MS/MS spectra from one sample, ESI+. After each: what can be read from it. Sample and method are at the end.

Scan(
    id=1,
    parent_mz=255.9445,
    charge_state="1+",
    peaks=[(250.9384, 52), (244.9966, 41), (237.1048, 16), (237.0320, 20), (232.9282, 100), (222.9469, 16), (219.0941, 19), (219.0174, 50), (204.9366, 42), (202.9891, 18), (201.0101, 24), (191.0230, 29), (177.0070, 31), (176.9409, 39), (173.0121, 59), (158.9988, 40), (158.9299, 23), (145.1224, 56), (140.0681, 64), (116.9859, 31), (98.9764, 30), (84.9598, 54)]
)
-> Reads as inorganic or metal-containing ion. A better scan would help confirm this. (p = 0.78). Retention time: 3.4 min.

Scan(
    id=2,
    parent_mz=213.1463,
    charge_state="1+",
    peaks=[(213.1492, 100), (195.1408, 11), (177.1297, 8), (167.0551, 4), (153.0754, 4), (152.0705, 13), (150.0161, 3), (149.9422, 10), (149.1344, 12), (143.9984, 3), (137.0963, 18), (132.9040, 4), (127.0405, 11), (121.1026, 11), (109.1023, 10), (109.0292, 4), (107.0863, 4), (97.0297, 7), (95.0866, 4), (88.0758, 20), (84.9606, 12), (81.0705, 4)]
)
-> Ion formula probably C12H21O3+. Retention time: 3.4 min.

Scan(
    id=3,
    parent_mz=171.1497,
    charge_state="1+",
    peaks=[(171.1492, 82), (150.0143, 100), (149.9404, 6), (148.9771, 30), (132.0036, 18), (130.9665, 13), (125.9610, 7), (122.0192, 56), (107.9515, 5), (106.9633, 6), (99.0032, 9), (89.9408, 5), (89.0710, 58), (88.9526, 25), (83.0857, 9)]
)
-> Ion formula probably C9H19N2O+. This spectrum alone may not be enough to confirm it. Some main peaks are unassigned, so the spectrum may be mixed. Retention time: 3.4 min.

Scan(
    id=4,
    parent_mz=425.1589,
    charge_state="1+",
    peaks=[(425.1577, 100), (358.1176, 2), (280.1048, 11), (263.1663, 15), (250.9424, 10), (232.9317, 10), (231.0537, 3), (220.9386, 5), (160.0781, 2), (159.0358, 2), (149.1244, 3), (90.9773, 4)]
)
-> Ion formula probably C22H26NaO7+. Another ion of the same compound would help confirm this. Retention time: 3.4 min.

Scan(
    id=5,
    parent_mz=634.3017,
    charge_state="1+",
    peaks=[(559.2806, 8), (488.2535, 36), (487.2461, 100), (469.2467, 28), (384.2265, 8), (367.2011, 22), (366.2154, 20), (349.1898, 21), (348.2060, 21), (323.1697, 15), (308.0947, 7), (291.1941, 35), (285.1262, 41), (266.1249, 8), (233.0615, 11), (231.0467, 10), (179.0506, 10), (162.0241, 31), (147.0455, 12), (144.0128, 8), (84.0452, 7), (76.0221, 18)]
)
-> Ion C28H48N3O11S+, likely [M+H]+ of C28H47N3O11S; structure open. A better scan would help confirm this. (p = 0.71). Retention time: 3.4 min.
Peak formulas, by exact mass: 76.0221 C2H6NS+ | 84.0452 C4H6NO+ | 162.0241 C8H6N2S+• | 233.0615 C4H13N2O9+ | 266.1249 C10H20NO7+ | 323.1697 C14H27O8+ | 348.2060 C22H26N3O+ | 349.1898 C19H27NO5+• | 366.2154 C19H30N2O5+• | 469.2467 C21H41O9S+ | 488.2535 C20H42NO10S+
Candidates for C28H47N3O11S [M+H]+, with the chance of each: CCCCCC(O)C=CC1C(SCC(NC(=O)CCC(N)C(=O)O)C(=O)NCC(=O)O)CC(O)C1CC(O)CCC(=O)O (in silico), p=0.11 | something else, p=0.89

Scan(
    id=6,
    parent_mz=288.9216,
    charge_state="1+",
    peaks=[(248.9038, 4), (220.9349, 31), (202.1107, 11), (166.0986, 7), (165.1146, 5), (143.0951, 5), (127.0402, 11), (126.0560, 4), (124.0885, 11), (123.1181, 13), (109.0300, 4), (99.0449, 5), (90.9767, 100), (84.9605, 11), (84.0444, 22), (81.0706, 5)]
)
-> Reads as inorganic or metal-containing ion. A better scan would help confirm this. (p = 0.78). Retention time: 3.5 min.

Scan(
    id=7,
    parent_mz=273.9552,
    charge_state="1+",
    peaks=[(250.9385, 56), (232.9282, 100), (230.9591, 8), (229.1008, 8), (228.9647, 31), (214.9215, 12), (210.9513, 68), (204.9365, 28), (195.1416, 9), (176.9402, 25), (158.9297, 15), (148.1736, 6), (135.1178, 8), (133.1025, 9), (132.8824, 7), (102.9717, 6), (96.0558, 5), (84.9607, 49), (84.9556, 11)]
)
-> Reads as inorganic or metal-containing ion. (p = 0.80). Retention time: 3.5 min.

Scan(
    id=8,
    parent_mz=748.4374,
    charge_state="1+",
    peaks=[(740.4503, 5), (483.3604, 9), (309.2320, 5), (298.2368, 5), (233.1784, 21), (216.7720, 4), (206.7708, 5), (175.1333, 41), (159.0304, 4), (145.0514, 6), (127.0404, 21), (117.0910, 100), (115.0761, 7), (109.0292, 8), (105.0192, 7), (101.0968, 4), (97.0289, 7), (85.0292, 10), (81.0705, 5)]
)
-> Small ions: 117.0910 C6H13O2+, 115.0761 C6H11O2+, 109.0292 C6H5O2+, 97.0289 C5H5O2+, 85.0292 C4H5O2+. Retention time: 3.5 min.

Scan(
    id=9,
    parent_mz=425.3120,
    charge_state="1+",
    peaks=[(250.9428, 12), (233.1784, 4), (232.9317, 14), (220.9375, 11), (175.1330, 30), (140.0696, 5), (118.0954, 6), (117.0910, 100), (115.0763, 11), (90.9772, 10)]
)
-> [M+H]+ of C21H44O8, probably PPG (7), CC(O)COC(C)COC(C)COC(C)COC(C)COC(C)COC(C)CO. Class: Organooxygen compounds. (p = 0.77). Retention time: 3.5 min.
Peak formulas, by exact mass: 115.0763 C6H11O2+ | 117.0910 C6H13O2+ | 175.1330 C9H19O3+
Candidates for C21H44O8 [M+H]+, with the chance of each: PPG (7), CC(O)COC(C)COC(C)COC(C)COC(C)COC(C)COC(C)CO, p=0.77 | CC(O)COCC(C)OCC(C)OCC(C)OCC(C)OCC(C)OCC(C)O, p=0.04 | something else, p=0.19

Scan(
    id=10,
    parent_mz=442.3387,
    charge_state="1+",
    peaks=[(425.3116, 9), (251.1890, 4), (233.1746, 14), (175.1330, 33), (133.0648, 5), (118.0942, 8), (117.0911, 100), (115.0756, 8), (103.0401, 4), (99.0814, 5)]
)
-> [M+NH4]+ of C21H44O8, probably PPG (7), CC(O)COC(C)COC(C)COC(C)COC(C)COC(C)COC(C)CO. Class: Organooxygen compounds. (p = 0.75). Retention time: 3.5 min.
Peak formulas, by exact mass: 99.0814 C6H11O+ | 115.0756 C6H11O2+ | 117.0911 C6H13O2+ | 133.0648 C9H9O+ | 175.1330 C9H19O3+ | 233.1746 C12H25O4+ | 425.3116 C21H45O8+ (NH3 lost)
Candidates for C21H44O8 [M+NH4]+, with the chance of each: PPG (7), CC(O)COC(C)COC(C)COC(C)COC(C)COC(C)COC(C)CO, p=0.75 | CC(O)COCC(C)OCC(C)OCC(C)OCC(C)OCC(C)OCC(C)O, p=0.04 | something else, p=0.21

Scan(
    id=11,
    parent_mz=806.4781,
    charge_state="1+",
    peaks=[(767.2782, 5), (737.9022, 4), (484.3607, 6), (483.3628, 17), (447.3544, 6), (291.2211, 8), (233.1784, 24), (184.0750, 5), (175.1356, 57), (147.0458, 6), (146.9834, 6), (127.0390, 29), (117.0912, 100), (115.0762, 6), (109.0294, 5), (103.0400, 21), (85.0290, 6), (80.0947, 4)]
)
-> Small ions: 117.0912 C6H13O2+, 115.0762 C6H11O2+, 85.0290 C4H5O2+. Retention time: 3.5 min.

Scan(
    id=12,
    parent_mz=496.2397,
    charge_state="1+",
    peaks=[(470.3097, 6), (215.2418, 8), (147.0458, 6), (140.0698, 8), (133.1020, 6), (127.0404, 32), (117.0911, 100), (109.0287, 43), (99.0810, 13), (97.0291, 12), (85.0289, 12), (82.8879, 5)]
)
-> Ion C21H38NO12+, likely [M+NH4]+ of C21H34O12; structure open. (p = 0.84). Retention time: 3.5 min.
Peak formulas, by exact mass: 85.0289 C4H5O2+ | 97.0291 C5H5O2+ | 99.0810 C6H11O+ | 109.0287 C6H5O2+ | 117.0911 C6H13O2+ | 133.1020 C10H13+

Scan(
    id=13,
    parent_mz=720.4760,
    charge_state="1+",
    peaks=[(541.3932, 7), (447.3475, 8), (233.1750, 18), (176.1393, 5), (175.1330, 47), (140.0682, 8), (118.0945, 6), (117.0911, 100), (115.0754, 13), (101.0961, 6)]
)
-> Small ions: 117.0911 C6H13O2+, 101.0961 C6H13O+. Retention time: 3.5 min.

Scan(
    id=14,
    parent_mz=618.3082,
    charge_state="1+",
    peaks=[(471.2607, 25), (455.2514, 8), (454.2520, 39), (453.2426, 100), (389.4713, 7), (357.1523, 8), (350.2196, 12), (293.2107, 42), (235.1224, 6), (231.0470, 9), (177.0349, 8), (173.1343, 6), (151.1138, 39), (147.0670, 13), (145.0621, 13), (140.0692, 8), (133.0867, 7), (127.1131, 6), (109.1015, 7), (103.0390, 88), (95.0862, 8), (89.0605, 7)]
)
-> Ion formula probably C28H48N3O10S+. A better scan would help confirm this. (p = 0.58). Retention time: 3.6 min.
Peak formulas, by exact mass: 89.0605 C4H9O2+ | 95.0862 C7H11+ | 103.0390 C4H7O3+ | 109.1015 C8H13+ | 133.0867 C6H13O3+ | 147.0670 C9H9NO+• | 235.1224 C16H15N2+ | 293.2107 C18H29O3+ | 350.2196 C19H30N2O4+• | 357.1523 C12H25N2O10+ | 454.2520 C26H36N3O2S+

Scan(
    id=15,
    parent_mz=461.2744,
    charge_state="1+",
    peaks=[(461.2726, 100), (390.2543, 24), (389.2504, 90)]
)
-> Tentatively CCCCCCOCCOCCOCCOCCOCCOCCOCCC(=O)O or a related isomer (C21H42O9, [M+Na]+). Class: Carboxylic acids and derivatives. (p = 0.51). Retention time: 3.6 min.
Peak formulas, by exact mass: 389.2504 C18H38NaO7+ (C3H4O2 lost) | 461.2726 C21H42NaO9+ precursor
Candidates for C21H42O9 [M+Na]+, with the chance of each: CCCCCCOCCOCCOCCOCCOCCOCCOCCC(=O)O, p=0.38 | CC(O)COC(C)COC(C)COC(C)COC(C)COC(C)COCCC(=O)O, p=0.17 | CC(O)COC(C)COC(C)COC(C)COC(C)COC(C)COC(C)C(=O)O (in silico), p=0.03 | something else, p=0.42

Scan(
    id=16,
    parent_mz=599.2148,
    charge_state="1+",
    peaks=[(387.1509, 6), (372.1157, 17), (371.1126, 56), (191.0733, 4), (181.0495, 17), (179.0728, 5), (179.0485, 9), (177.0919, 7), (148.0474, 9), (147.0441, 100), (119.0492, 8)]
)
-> Ion C31H35O12+, likely [M+H]+ of C31H34O12; structure open. Another ion of the same compound would help confirm this. (p = 0.88). Retention time: 3.6 min.
Peak formulas, by exact mass: 119.0492 C8H7O+ | 147.0441 C9H7O2+ | 177.0919 C11H13O2+ | 179.0485 C13H7O+ | 181.0495 C9H9O4+ | 371.1126 C20H19O7+

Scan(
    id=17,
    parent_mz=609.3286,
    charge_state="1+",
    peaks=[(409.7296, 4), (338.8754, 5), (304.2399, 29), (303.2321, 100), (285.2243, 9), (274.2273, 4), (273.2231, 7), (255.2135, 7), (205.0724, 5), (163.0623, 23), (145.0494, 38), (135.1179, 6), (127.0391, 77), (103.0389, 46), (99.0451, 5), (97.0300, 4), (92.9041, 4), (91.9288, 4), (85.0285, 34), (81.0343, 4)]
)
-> Ion formula probably C32H49O11+. A better scan would help confirm this. (p = 0.82). Retention time: 3.6 min.
Peak formulas, by exact mass: 81.0343 C5H5O+ | 85.0285 C4H5O2+ | 99.0451 C5H7O2+ | 103.0389 C4H7O3+ | 127.0391 C6H7O3+ | 135.1179 C10H15+ | 145.0494 C6H9O4+ | 303.2321 C20H31O2+ | 304.2399 C20H32O2+•

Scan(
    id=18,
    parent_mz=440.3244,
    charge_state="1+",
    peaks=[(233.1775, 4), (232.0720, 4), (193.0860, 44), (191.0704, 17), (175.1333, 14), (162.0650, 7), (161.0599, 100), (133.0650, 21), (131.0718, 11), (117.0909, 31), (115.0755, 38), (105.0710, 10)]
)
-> Ion C21H46NO8+, likely [M+NH4]+ of C21H42O8; structure open. A better scan would help confirm this. (p = 0.79). Retention time: 3.6 min.
Peak formulas, by exact mass: 115.0755 C6H11O2+ | 117.0909 C6H13O2+ | 133.0650 C9H9O+ | 161.0599 C10H9O2+ | 175.1333 C9H19O3+ | 191.0704 C11H11O3+ | 193.0860 C11H13O3+

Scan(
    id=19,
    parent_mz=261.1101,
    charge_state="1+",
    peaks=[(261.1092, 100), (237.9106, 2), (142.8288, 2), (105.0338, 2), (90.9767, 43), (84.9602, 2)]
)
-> Reads as inorganic or metal-containing ion. (p = 0.80). Retention time: 3.6 min.

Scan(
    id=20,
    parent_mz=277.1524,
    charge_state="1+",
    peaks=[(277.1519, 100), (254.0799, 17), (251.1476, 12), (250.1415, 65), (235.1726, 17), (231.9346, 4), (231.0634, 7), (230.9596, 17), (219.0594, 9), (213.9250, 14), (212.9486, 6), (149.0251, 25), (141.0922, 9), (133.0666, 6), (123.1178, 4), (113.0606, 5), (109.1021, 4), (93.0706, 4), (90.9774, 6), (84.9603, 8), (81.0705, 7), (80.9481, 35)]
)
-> Losses from the precursor: HCN to 250.1415. Small ions: 113.0606 C6H9O2+, 93.0706 C7H9+, 81.0705 C6H9+. Retention time: 3.6 min.

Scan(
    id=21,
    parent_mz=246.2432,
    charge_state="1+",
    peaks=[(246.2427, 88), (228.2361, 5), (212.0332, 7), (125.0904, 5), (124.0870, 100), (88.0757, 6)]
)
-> Ion formula probably C14H32NO2+. Another ion of the same compound would help confirm this. Retention time: 3.7 min.

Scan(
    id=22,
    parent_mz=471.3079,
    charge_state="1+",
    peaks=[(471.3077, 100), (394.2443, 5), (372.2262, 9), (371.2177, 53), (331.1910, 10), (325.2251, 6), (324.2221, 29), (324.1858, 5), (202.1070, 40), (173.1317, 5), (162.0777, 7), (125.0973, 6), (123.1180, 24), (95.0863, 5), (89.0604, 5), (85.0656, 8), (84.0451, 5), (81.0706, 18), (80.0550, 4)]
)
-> Ion formula probably C24H43N2O7+. (p = 0.78). Retention time: 3.7 min.
Peak formulas, by exact mass: 81.0706 C6H9+ | 84.0451 C4H6NO+ | 85.0656 C5H9O+ | 95.0863 C7H11+ | 173.1317 C13H17+ | 202.1070 C9H16NO4+ | 371.2177 C18H31N2O6+ | 372.2262 C18H32N2O6+• | 471.3077 C24H43N2O7+ precursor

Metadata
Source: Zea mays
MS platform: Q-Exactive
Preparation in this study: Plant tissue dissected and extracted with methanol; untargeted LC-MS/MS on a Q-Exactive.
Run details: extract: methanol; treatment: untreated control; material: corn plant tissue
Dataset: Corn-Bacillus Interaction V
Keywords: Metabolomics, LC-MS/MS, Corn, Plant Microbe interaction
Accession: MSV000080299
